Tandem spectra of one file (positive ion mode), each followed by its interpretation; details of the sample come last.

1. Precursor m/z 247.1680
124.0876 100 C6H10N3+
125.0402 2
125.0896 15
134.0955 2
135.0710 2
148.0855 10
164.0035 2
165.1148 4
189.1107 3
189.1659 3
205.1061 4
207.1322 2
231.1423 2
247.1680 20 C12H19N6+ (precursor)
Assignment: Tentative composition C12H19N6+. A better scan would help confirm this. Confidence 0.79. RT 9.8 min.

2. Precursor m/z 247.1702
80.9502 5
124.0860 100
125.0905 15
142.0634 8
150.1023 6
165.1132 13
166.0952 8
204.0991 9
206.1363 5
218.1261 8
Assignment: Tentative composition C16H23O2+. A better scan would help confirm this. Much of the strong signal is not assigned to this ion. RT 9.1 min.

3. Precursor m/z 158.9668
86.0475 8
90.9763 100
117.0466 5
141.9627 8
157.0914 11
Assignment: Likely inorganic or metal-containing ion. Confidence 0.65. RT 9.8 min.

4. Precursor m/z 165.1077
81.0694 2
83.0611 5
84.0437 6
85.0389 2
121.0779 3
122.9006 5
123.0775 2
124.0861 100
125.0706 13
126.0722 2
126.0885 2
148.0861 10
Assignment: Unknown. RT 9.6 min.

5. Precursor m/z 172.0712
109.0264 5
130.0612 100 C4H8N3O2+ (C2H2O lost)
131.0654 20
145.0345 7
Assignment: C6H10N3O3+; most likely C6H9N3O3 as [M+H]+. No structure assigned. Confidence 0.89. RT 9.4 min.

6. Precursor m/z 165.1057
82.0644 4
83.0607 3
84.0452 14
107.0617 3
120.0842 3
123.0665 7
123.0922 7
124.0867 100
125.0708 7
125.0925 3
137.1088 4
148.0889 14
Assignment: Unknown. RT 9.3 min.

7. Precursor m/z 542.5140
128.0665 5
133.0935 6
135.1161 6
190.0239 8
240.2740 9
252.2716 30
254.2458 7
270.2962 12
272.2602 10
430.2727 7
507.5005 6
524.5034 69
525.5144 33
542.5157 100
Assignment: C33H68NO4+; most likely C33H67NO4 as [M+H]+. No structure assigned. RT 9.4 min.

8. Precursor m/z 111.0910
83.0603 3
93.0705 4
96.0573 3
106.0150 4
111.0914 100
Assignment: Tentative composition C6H11N2+. A better scan would help confirm this. RT 9.9 min.

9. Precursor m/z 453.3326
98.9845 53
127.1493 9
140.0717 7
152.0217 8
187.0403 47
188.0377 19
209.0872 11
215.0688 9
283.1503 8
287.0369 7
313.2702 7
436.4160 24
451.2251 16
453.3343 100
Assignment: Tentative composition C23H50O6P+. A better scan would help confirm this. RT 9.2 min.

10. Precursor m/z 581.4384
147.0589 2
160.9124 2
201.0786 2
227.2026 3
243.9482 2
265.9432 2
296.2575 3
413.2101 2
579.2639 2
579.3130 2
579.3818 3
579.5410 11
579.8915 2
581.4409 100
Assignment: Tentative composition C32H62NaO7+. Another ion of the same compound would help confirm this. RT 9.2 min.

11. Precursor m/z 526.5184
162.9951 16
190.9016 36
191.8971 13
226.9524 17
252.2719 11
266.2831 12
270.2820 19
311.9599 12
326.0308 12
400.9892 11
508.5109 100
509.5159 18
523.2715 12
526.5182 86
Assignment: Tentative composition C33H68NO3+. RT 9.8 min.

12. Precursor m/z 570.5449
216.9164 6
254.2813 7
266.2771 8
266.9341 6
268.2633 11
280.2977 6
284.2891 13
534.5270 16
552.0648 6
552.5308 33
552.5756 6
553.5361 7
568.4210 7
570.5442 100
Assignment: Tentatively the lipid Cer 35:0;O3 (C35H71NO4, [M+H]+). RT 9.7 min.

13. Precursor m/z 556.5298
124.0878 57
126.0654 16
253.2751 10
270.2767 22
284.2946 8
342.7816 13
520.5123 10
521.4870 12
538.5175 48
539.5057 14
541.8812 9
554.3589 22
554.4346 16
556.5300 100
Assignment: Ion formula C34H70NO4+; adduct and structure open. RT 9.4 min.

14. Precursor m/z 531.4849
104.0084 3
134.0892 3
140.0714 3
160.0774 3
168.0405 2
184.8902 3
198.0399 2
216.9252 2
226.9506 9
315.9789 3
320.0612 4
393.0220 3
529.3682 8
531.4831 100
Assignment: Ion formula C32H64N2NaO2+; adduct and structure open. Another ion of the same compound would help confirm this. RT 9.8 min.

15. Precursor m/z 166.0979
83.0608 5 C4H7N2+ (C4H5NO lost)
84.0440 2
124.0636 2
124.0870 72 C6H10N3+ (C2H2O lost)
125.0724 8
125.0869 11
135.0846 2
147.1150 2
148.0860 10 C8H10N3+ (H2O lost)
166.0981 100 C8H12N3O+ (precursor)
Assignment: C8H12N3O+; most likely C8H11N3O as [M+H]+. No structure assigned. Confidence 0.88. RT 9.0 min.
Candidates for C8H11N3O [M+H]+, with the chance of each: N-(2,5-dimethylpyrimidin-4-yl)acetamide, CC(=O)Nc1nc(C)ncc1C (in silico), p=0.09; CC(=O)Nc1cnc(C)nc1C (in silico), p=0.04; CC(=O)Nc1nc(C)cnc1C (in silico), p=0.04; not listed, p=0.83

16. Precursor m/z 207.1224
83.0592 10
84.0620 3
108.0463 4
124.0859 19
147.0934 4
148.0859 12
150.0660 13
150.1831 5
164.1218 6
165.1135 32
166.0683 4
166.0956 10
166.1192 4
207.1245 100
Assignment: Low-mass fragments fit 148.0859 C8H10N3+, 124.0859 C6H10N3+. RT 9.3 min.

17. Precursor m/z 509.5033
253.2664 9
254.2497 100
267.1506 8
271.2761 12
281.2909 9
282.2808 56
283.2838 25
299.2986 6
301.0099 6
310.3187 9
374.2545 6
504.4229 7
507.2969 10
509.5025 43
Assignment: Tentative composition C32H65N2O2+. A better scan would help confirm this. RT 9.7 min.

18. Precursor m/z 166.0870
80.9468 2
83.0595 3
84.0443 5 C4H6NO+ (C5H6O lost)
109.0741 2
123.0935 3
124.0873 100
124.8551 2
125.0705 8
126.0396 1
138.0278 2
148.0855 5
151.0194 2
152.0179 4
Assignment: Ion formula C9H12NO2+; adduct and structure open. A better scan would help confirm this. Confidence 0.91. RT 9.5 min.

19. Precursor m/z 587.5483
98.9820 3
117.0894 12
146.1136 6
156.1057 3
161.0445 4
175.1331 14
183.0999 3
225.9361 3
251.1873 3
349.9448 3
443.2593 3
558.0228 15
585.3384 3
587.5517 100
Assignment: Tentative composition C36H72N2NaO2+. Another ion of the same compound would help confirm this. RT 9.1 min.

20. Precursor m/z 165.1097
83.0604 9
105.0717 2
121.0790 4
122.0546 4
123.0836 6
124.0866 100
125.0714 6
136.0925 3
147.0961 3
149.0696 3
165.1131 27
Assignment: Low-mass fragments fit 83.0604 C4H7N2+. RT 9.3 min.

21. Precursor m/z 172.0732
113.0334 5 C4H5N2O2+ (C2H5NO lost)
130.0606 100 C4H8N3O2+ (C2H2O lost)
131.0789 6
172.0714 37 C6H10N3O3+ (precursor)
Assignment: C6H10N3O3+; most likely C6H9N3O3 as [M+H]+. No structure assigned. Confidence 0.85. RT 9.3 min.

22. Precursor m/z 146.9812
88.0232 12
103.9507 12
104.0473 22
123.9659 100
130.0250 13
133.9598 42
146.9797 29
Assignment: Likely inorganic or metal-containing ion. Confidence 0.80. RT 9.6 min.

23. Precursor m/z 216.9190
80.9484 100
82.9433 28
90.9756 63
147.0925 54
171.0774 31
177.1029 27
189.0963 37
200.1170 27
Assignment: Likely inorganic or metal-containing ion. A better scan would help confirm this. Confidence 0.74. RT 9.9 min.

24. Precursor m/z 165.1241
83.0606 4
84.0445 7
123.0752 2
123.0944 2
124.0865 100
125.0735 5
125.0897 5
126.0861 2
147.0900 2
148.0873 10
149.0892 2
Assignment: Low-mass fragments fit 124.0865 C6H10N3+. RT 9.7 min.

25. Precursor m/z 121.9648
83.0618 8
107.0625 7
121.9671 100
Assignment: Likely inorganic or metal-containing ion. A better scan would help confirm this. Confidence 0.70. RT 9.9 min.

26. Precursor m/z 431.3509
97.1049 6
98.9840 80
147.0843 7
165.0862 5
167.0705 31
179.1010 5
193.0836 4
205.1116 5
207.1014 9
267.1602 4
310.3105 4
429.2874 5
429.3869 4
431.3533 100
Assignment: Tentative composition C28H47O3+. A better scan would help confirm this. RT 9.2 min.

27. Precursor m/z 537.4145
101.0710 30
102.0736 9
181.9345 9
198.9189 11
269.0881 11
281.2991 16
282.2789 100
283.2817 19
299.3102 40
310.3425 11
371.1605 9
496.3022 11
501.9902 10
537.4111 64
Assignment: Tentative composition C30H58NaO6+. Another ion of the same compound would help confirm this. Much of the strong signal is not assigned to this ion. RT 9.3 min.

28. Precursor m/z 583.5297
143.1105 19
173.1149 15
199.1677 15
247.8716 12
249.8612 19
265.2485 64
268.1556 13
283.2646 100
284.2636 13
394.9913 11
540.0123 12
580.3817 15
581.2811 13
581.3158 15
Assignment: Tentative composition C36H71O5+. Much of the strong signal is not assigned to this ion. RT 9.6 min.

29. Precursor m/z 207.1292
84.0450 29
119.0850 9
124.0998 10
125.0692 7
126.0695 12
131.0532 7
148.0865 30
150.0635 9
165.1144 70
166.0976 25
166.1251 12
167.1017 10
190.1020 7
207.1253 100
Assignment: No confident match or formula. RT 9.1 min.

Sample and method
Organism: Homo sapiens
Mass spectrometer: maXis impact HD
Run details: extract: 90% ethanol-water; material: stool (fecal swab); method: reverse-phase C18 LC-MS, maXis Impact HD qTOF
Title: American Gut Phase 1 - Metabolomics
